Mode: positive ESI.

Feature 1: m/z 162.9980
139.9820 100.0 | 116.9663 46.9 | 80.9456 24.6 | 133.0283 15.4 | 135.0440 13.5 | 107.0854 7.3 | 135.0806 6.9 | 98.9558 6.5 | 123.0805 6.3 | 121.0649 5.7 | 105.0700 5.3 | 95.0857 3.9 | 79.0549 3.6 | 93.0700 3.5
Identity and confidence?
Likely inorganic or metal-containing ion. This scan alone may not settle the call. (p = 0.78). It comes off at 119 s.

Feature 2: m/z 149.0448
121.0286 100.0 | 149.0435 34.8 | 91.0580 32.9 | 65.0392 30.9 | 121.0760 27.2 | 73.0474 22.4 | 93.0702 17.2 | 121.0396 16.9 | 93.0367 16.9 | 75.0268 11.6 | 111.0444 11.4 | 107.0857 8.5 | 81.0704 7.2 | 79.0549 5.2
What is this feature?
Small ions: 121.0396 C6H5N2O+, 111.0444 C6H7O2+, 79.0549 C6H7+. Formula: undetermined. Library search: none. It comes off at 121 s.

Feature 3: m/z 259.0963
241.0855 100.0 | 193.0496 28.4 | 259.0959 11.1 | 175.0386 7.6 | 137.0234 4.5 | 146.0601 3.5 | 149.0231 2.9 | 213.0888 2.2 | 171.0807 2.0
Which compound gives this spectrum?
Precursor loses H2O to 241.0855. Likely formula C15H14O4 ([M+H]+, ion C15H15O4+). (p = 0.86). It comes off at 121 s.

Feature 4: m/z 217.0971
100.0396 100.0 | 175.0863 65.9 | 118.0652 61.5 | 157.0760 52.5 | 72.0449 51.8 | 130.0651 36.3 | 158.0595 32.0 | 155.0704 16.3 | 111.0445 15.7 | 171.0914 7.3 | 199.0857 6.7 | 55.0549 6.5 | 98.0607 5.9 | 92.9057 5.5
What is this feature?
Precursor loses C2H2O to 175.0863, C2H4O2 to 157.0760. Fragments: 175.0863 C10H11N2O+, 157.0760 C10H9N2+, 118.0652 C8H8N+, 100.0396 C4H6NO2+. [M+H]+ of C12H12N2O2; best candidate, uncertain: N-Acetyl-beta-oxotryptamine, CC(=O)NCC(=O)c1c[nH]c2ccccc12. (p = 0.69). It comes off at 122 s.
Ranked candidates for C12H12N2O2 [M+H]+: N-Acetyl-beta-oxotryptamine, CC(=O)NCC(=O)c1c[nH]c2ccccc12, p=69%; N-[(1S)-1-(1H-indol-3-yl)-2-oxoethyl]acetamide, CC(=O)NC(C=O)c1c[nH]c2ccccc12, p=4%; none of these, p=27%

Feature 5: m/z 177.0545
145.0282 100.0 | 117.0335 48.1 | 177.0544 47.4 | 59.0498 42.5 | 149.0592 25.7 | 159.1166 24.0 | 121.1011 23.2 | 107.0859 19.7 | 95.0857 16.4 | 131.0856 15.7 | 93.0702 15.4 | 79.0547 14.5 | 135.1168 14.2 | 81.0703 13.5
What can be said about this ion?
Precursor loses CO to 149.0592, CH4O to 145.0282, C2H4O2 to 117.0335. Assigned ions: 145.0282 C9H5O2+, 117.0335 C8H5O+. Likely formula C10H8O3 ([M+H]+, ion C10H9O3+). (p = 0.87). It comes off at 128 s.

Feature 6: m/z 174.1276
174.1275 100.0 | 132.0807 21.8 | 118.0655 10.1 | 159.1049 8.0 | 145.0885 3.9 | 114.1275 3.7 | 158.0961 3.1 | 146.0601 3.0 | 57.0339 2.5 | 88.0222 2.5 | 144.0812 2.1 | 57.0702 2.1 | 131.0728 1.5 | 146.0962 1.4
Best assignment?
Precursor loses C3H6 to 132.0807, C4H8 to 118.0655. Likely 2,2,4-Trimethyl-1,2-dihydroquinoline, CC1=CC(C)(C)Nc2ccccc21 (C12H15N, [M+H]+). (p = 0.75). It comes off at 133 s.
Ranked candidates for C12H15N [M+H]+: 2,2,4-Trimethyl-1,2-dihydroquinoline, CC1=CC(C)(C)Nc2ccccc21, p=75%; none of these, p=25%

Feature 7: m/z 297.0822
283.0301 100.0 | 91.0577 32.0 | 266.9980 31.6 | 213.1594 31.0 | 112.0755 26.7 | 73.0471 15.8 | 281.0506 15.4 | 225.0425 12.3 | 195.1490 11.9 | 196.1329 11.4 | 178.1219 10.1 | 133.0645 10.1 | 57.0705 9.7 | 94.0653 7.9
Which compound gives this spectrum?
Small ions: 112.0755 C6H10NO+, 94.0653 C6H8N+, 57.0705 C4H9+. Formula: undetermined. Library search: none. It comes off at 133 s.

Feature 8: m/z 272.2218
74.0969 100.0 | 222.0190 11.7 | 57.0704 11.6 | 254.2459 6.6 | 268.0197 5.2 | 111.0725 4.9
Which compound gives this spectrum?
Main product ions: 74.0969 C4H12N+, 57.0704 C4H9+. Likely formula C15H29NO3 ([M+H]+, ion C15H30NO3+). (p = 0.79). It comes off at 134 s.

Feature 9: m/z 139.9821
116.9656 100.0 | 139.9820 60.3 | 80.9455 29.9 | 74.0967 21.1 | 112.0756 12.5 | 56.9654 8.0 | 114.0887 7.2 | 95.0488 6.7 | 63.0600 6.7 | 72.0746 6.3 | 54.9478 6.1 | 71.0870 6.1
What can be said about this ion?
Formula: undetermined. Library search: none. It comes off at 135 s.

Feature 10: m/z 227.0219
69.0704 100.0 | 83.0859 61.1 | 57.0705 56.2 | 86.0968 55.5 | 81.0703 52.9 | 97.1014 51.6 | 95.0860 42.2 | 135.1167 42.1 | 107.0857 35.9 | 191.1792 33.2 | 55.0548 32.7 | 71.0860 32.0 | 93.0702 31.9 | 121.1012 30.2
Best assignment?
Small ions: 71.0860 C5H11+, 69.0704 C5H9+. Formula: undetermined. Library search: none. It comes off at 135 s.

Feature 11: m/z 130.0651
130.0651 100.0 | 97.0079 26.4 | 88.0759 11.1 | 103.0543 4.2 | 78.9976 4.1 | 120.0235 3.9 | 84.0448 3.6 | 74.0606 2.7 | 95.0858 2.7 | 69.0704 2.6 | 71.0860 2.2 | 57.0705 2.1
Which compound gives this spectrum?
Precursor loses HCN to 103.0543. Ion formula C9H8N+; adduct and structure open. It comes off at 136 s.

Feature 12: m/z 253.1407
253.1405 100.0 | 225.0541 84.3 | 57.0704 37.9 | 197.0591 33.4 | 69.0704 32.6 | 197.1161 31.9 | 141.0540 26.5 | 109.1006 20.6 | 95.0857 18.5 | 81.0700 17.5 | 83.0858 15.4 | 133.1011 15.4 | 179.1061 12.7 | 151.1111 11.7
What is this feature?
Best ion formula, uncertain: C12H22NaO4+. The call may need more than this one scan. (p = 0.71). It comes off at 136 s.

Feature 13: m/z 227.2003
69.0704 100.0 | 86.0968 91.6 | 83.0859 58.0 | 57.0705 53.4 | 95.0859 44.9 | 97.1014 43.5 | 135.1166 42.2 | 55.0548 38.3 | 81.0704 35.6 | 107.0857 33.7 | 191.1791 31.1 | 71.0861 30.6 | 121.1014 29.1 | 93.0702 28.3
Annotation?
Precursor loses 2 H2O to 191.1791. Small ions: 95.0859 C7H11+, 83.0859 C6H11+, 69.0704 C5H9+. Formula: undetermined. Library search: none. It comes off at 136 s.

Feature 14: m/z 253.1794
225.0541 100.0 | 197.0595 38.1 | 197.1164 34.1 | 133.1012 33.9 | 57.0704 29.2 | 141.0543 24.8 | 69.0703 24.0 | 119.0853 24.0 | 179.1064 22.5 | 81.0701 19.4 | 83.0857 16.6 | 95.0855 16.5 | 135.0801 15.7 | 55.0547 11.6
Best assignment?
Precursor loses C4H8 to 197.1164. Best ion formula, uncertain: C15H25O3+. (p = 0.86). It comes off at 138 s.
Ranked candidates for C15H24O3 [M+H]+: Uvidin A, CC1(C)CCCC2(C)C1C(=O)C1OC1(C)C2CO, p=14%; none of these, p=86%

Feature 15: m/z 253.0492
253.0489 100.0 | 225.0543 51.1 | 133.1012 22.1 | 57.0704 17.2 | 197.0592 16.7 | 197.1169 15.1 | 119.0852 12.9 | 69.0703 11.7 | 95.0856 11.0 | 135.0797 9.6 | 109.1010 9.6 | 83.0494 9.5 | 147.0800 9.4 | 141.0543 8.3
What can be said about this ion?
Precursor loses CO to 225.0543. Small ions: 83.0494 C5H7O+, 69.0703 C5H9+, 57.0704 C4H9+. Formula: undetermined. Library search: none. It comes off at 139 s.

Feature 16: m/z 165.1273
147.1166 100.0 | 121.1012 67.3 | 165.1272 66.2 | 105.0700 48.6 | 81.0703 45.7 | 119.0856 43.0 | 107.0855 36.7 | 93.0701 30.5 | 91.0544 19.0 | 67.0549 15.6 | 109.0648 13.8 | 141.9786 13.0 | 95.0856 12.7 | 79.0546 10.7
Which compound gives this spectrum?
Precursor loses H2O to 147.1166, C2H6O to 119.0856, C4H8 to 109.0648. Likely formula C11H16O ([M+H]+, ion C11H17O+). (p = 0.82). It comes off at 139 s.
Ranked candidates for C11H16O [M+H]+: bicyclo[5.3.1]undec-7-en-2-one, O=C1CCCCC2=CCCC1C2, p=10%; none of these, p=90%

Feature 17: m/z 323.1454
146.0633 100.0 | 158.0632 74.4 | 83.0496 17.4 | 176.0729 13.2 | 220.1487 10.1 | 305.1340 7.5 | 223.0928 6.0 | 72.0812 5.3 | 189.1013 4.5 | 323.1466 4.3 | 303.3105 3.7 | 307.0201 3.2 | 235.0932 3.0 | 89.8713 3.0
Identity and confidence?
Small ions: 83.0496 C5H7O+, 72.0812 C4H10N+. Formula: undetermined. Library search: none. It comes off at 141 s.

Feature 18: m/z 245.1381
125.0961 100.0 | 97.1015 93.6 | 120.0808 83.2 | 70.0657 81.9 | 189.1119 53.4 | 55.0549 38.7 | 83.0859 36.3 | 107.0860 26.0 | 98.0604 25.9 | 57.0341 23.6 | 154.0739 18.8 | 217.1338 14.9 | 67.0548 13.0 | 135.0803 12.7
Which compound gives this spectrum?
Precursor loses C6H10O5 to 83.0859. Small ions: 125.0961 C8H13O+, 120.0808 C8H10N+, 97.1015 C7H13+. Often a marker: 120.0808 (phenylalanine immonium); isomers are possible. Formula: undetermined. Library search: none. It comes off at 143 s.

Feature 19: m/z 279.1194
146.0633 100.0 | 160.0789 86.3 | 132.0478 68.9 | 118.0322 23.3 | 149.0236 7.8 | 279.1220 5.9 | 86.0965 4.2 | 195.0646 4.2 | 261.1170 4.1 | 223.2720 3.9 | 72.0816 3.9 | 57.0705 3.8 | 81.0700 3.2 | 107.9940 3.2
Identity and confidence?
Candidate ion formulas, none certain: C11H23N2O2S2+ (score 0.83, explains 69%). The first would be C11H22N2O2S2 as [M+H]+. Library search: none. It comes off at 144 s.

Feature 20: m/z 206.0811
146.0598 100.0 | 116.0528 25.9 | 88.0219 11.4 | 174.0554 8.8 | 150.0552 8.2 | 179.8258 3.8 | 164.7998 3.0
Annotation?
Precursor loses C2H4O2 to 146.0598. Likely formula C11H11NO3 ([M+H]+, ion C11H12NO3+). (p = 0.85). It comes off at 144 s.

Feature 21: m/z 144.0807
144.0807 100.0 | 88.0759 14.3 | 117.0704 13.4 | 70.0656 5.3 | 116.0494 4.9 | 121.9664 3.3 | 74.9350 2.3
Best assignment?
Precursor loses HCN to 117.0704, C2H4 to 116.0494. Ion formula C10H10N+; adduct and structure open. Possibly formed in the source. It comes off at 145 s.

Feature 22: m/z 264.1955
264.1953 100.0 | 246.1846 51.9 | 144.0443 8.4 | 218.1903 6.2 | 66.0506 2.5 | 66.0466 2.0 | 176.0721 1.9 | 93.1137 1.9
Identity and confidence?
Precursor loses H2O to 246.1846, CH2O2 to 218.1903. Likely formula C16H25NO2 ([M+H]+, ion C16H26NO2+). It comes off at 146 s.

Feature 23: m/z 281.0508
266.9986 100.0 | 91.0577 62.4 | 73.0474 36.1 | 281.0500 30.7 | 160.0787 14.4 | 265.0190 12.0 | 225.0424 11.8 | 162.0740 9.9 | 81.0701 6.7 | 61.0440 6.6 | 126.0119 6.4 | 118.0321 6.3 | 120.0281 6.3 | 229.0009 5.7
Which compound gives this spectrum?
Likely siloxane background ion. (p = 0.95). It comes off at 146 s.

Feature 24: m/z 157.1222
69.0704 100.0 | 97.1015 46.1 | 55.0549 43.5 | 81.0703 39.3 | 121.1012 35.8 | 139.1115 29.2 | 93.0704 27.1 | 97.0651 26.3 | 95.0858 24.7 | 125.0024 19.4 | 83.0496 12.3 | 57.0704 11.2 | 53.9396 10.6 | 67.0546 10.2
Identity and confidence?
Precursor loses H2O to 139.1115, 2 H2O to 121.1012, C2H4O2 to 97.1015. Main product ions: 139.1115 C9H15O+, 121.1012 C9H13+, 97.1015 C7H13+, 81.0703 C6H9+, 69.0704 C5H9+, 55.0549 C4H7+. [M+H]+ of C9H16O2; a weak lead is Delta-nonalactone, CCCCC1CCCC(=O)O1 or something close to it. (p = 0.50). It comes off at 150 s.
Ranked candidates for C9H16O2 [M+H]+: Delta-nonalactone, CCCCC1CCCC(=O)O1, p=14%; -Nonanolactone, CCCCCC1CCC(=O)O1, p=14%; 3-Methyl-4-octanolide, CCCCC1OC(=O)CC1C, p=5%; 4-Hydroxynonenal, CCCCCC(O)C=CC=O, p=3%; none of these, p=64%

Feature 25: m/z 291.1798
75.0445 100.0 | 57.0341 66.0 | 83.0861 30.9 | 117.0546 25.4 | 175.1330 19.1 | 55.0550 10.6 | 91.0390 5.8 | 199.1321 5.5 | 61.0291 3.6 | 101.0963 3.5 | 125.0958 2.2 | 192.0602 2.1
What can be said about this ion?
Assigned ions: 83.0861 C6H11+, 75.0445 C3H7O2+, 57.0341 C3H5O+. Likely formula C14H26O6 ([M+H]+, ion C14H27O6+). (p = 0.80). It comes off at 153 s.

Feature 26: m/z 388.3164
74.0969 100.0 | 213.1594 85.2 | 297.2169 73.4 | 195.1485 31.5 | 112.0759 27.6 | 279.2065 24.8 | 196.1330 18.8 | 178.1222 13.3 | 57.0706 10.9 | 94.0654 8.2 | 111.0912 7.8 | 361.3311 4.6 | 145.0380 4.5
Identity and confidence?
Small ions: 112.0759 C6H10NO+, 94.0654 C6H8N+, 74.0969 C4H12N+. Formula: undetermined. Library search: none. It comes off at 153 s.

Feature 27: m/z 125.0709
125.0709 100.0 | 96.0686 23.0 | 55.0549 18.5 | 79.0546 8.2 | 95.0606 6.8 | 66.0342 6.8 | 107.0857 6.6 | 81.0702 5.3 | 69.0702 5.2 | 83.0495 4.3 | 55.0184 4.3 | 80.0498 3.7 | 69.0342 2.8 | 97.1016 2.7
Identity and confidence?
Precursor loses CH2O to 95.0606, CH3NO to 80.0498. Fragment formulas: 95.0606 C5H7N2+, 55.0549 C4H7+. Likely formula C6H8N2O ([M+H]+, ion C6H9N2O+). (p = 0.86). It comes off at 154 s.

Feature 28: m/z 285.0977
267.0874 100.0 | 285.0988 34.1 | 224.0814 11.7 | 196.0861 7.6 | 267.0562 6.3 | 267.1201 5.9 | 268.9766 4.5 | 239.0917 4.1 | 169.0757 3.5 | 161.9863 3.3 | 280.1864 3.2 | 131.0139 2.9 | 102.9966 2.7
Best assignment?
Precursor loses H2O to 267.0874. Candidate ion formulas, none certain: C14H13N4O3+ (score 0.64, explains 29%). The first would be C14H12N4O3 as [M+H]+. Under C14H13N4O3+: fragment formulas: 267.0874 C14H11N4O2+, 224.0814 C13H10N3O+. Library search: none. It comes off at 154 s.

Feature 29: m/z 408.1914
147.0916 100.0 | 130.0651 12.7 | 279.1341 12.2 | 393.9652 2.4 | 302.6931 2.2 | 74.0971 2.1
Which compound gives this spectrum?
Small ions: 147.0916 C9H11N2+, 130.0651 C9H8N+. Candidate ion formulas, none certain: C23H26N3O4+ (score 0.86, explains 79%). The first would be C23H25N3O4 as [M+H]+. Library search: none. It comes off at 156 s.

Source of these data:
Organism: Streptomyces sp.
Mass spectrometer: Q Exactive HF
Dataset: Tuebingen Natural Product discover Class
